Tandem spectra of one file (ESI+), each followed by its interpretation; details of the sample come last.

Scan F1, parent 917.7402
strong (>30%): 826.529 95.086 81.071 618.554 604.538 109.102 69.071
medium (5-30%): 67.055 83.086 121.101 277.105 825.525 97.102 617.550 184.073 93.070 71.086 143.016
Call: Small ions: 109.102 C8H13+, 97.102 C7H13+, 95.086 C7H11+, 93.070 C7H9+, 83.086 C6H11+, 81.071 C6H9+, 71.086 C5H11+, 69.071 C5H9+, 67.055 C5H7+. Energy setting: 25.

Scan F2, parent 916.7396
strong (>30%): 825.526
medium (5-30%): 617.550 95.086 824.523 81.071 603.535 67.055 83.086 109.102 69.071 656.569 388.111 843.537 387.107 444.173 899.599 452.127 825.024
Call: Small ions: 109.102 C8H13+, 95.086 C7H11+, 83.086 C6H11+, 81.071 C6H9+, 69.071 C5H9+, 67.055 C5H7+. Energy setting: 25.

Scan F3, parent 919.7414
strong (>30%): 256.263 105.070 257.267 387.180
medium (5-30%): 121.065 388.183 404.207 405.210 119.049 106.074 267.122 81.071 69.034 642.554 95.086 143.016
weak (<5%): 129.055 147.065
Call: Small ions: 105.070 C8H9+, 95.086 C7H11+, 81.071 C6H9+, 69.034 C4H5O+. Energy setting: 25.

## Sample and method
Organism: Mus musculus
Acquired on: Thermo Q Exactive Plus Orbitrap
Treatment: vehicle (PBS)
Time: 12 weeks
Material: liver
Sample metadata: condition: PBS; sample source: Liver; chromatography: None (Direct infusion)
Data set: Investigation of Hepatic Lipid Alterations Following and Nanoplastic-Ingestion
Accession: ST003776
